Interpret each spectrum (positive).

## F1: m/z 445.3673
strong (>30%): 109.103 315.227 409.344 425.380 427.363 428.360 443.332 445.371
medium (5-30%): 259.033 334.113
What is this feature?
Ion formula probably C29H49O3+. Much of the strong signal is not assigned to this ion. Retention 476 s.

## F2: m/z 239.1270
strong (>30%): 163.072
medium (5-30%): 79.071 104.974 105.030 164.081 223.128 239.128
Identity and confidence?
Ion formula probably C13H19O4+. This scan alone may not settle the call. Much of the strong signal is not assigned to this ion. Retention 479 s.

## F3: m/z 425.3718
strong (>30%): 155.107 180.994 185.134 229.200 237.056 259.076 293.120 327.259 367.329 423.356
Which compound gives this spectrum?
Ion formula probably C30H49O+. This scan alone may not settle the call. Much of the strong signal is not assigned to this ion. Retention 479 s.

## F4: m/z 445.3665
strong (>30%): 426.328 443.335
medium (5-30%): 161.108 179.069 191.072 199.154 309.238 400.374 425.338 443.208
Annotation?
Ion formula probably C29H49O3+. This scan alone may not settle the call. Much of the strong signal is not assigned to this ion. Retention 480 s.

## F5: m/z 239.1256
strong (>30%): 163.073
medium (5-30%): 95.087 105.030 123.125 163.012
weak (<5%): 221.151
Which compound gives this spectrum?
The ion is C13H19O4+. This scan alone may not settle the call. Much of the strong signal is not assigned to this ion. Retention 480 s.

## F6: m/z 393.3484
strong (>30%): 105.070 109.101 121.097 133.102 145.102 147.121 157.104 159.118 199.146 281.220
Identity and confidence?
Low-mass fragments fit 145.102 C11H13+, 133.102 C10H13+, 105.070 C8H9+. Formula candidates: C24H45N2O2+ (score 0.16, explains 64%). Retention 483 s.

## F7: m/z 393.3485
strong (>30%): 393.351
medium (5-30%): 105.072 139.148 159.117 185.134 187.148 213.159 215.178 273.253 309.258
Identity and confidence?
Ion formula probably C29H45+. This scan alone may not settle the call. Retention 484 s.

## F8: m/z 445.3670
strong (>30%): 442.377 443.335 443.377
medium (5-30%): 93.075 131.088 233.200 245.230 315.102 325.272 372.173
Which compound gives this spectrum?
Ion formula probably C29H49O3+. This scan alone may not settle the call. Much of the strong signal is not assigned to this ion. Retention 486 s.

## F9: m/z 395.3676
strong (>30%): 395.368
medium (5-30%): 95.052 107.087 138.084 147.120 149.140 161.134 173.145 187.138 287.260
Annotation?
Low-mass fragments fit 149.140 C5H17N4O+, 107.087 C8H11+. Retention 487 s.

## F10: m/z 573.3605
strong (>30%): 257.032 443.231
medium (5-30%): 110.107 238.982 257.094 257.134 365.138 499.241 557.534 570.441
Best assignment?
Ion formula probably C30H53O10+. This scan alone may not settle the call. Retention 488 s.

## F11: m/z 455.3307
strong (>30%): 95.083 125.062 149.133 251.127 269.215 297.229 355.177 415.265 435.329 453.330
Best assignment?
Precursor loses HF to 435.329. Low-mass fragments fit 149.133 C11H17+. Retention 489 s.

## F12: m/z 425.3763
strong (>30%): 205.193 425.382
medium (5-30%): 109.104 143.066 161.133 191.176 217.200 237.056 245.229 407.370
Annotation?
Ion formula probably C30H49O+. Retention 492 s.

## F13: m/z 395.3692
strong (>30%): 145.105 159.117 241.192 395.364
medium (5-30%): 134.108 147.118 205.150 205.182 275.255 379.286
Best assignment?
Ion formula probably C29H47+. This scan alone may not settle the call. Much of the strong signal is not assigned to this ion. Retention 493 s.

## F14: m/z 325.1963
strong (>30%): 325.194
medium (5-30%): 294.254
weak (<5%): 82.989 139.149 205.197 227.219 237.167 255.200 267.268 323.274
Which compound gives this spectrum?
Precursor loses H3PO4 to 227.219. Low-mass fragments fit 139.149 C10H19+. Retention 494 s.

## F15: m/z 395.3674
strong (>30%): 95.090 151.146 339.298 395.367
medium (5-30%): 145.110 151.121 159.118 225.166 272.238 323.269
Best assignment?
Ion formula probably C29H47+. This scan alone may not settle the call. Much of the strong signal is not assigned to this ion. Retention 494 s.

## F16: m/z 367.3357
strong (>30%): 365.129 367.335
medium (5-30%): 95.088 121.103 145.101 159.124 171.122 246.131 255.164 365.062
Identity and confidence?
Low-mass fragments fit 121.103 C9H13+. Retention 495 s.

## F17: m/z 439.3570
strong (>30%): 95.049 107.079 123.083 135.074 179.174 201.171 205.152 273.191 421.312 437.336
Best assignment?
Ion formula probably C30H47O2+. This scan alone may not settle the call. Much of the strong signal is not assigned to this ion. Retention 496 s.

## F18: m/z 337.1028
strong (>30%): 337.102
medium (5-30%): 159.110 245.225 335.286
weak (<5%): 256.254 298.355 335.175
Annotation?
Ion formula probably C18H18NaO5+. This ion alone may not settle the call. Retention 496 s.

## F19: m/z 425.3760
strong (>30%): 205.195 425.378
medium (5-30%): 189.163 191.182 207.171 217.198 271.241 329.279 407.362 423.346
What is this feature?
The ion is C30H49O+. Retention 498 s.

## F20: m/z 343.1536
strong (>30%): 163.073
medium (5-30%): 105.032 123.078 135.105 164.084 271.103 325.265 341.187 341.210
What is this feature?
The ion is C20H23O5+. This scan alone may not settle the call. Much of the strong signal is not assigned to this ion. Retention 498 s.

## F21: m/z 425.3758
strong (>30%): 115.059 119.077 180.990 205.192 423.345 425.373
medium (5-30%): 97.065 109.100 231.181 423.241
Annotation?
Ion formula probably C30H49O+. This scan alone may not settle the call. Much of the strong signal is not assigned to this ion. Retention 499 s.

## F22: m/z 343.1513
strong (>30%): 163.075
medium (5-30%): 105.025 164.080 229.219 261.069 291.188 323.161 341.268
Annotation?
Tentatively Di(propylene glycol) dibenzoate, CC(COCC(C)OC(=O)c1ccccc1)OC(=O)c1ccccc1 (C20H22O5, [M+H]+). Much of the strong signal is not assigned to this ion. Retention 499 s.

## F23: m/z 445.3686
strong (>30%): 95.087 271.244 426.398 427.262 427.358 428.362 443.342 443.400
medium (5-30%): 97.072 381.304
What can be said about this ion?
Ion formula probably C29H49O3+. This scan alone may not settle the call. Retention 500 s.

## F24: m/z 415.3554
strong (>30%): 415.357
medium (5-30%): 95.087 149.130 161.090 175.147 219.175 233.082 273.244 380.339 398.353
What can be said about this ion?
Ion formula probably C28H47O2+. This scan alone may not settle the call. Retention 500 s.

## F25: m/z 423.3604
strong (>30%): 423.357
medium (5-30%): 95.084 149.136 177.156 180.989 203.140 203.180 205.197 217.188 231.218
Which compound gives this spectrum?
Ion formula probably C30H47O+. This scan alone may not settle the call. Retention 501 s.

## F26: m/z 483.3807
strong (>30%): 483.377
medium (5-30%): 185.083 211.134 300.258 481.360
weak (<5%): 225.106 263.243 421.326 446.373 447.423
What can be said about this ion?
Ion formula probably C30H52NaO3+. This ion alone may not settle the call. Retention 501 s.

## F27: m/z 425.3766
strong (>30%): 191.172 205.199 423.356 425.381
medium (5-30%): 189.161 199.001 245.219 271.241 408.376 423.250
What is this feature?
The ion is C30H49O+. This scan alone may not settle the call. Much of the strong signal is not assigned to this ion. Retention 502 s.

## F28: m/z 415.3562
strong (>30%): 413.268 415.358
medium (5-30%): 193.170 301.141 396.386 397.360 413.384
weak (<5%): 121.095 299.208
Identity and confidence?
Ion formula probably C28H47O2+. This scan alone may not settle the call. Much of the strong signal is not assigned to this ion. Retention 503 s.

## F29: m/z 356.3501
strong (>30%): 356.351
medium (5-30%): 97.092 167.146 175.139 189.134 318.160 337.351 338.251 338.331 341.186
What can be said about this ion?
Ion formula probably C22H46NO2+. This scan alone may not settle the call. Retention 506 s.

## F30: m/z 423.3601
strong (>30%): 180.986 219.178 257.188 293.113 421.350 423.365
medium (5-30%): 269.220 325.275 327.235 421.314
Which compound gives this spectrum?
Ion formula probably C30H47O+. This scan alone may not settle the call. Much of the strong signal is not assigned to this ion. Retention 508 s.

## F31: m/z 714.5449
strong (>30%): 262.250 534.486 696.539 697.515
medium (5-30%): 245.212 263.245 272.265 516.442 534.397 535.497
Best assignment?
Likely the lipid HexCer 34:2;O3 (C40H75NO9, [M+H]+). Estimated probability 0.75. Retention 512 s.
Assigned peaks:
- 696.539 = C40H74NO8+ (loss of H2O)
- 534.486 = C34H64NO3+ (loss of C6H12O6)
- 534.397 = C28H56NO8+ (loss of C12H20O)
- 262.250 = C18H32N+
- 245.212 = C14H29O3+

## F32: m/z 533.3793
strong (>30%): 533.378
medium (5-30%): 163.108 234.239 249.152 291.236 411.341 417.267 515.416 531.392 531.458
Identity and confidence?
Ion formula probably C30H54NaO6+. This ion alone may not settle the call. Retention 514 s.

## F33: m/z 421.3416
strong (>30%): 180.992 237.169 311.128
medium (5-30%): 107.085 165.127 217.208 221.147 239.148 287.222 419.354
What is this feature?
Ion formula probably C30H45O+. This scan alone may not settle the call. Much of the strong signal is not assigned to this ion. Retention 518 s.

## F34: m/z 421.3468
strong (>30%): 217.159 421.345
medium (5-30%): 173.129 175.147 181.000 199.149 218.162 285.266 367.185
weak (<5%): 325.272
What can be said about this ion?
The ion is C30H45O+. This scan alone may not settle the call. Estimated probability 0.93. Retention 521 s.
Assigned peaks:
- 421.345 = C30H45O+ precursor
- 217.159 = C15H21O+
- 199.149 = C15H19+
- 175.147 = C13H19+

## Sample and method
Species: Homo sapiens
MS platform: maXis
Treatment: decomposition of donor body outdoors
Method: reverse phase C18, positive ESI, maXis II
Material: skin swab
Extract: 80% methanol
Clinical group: deceased
Title: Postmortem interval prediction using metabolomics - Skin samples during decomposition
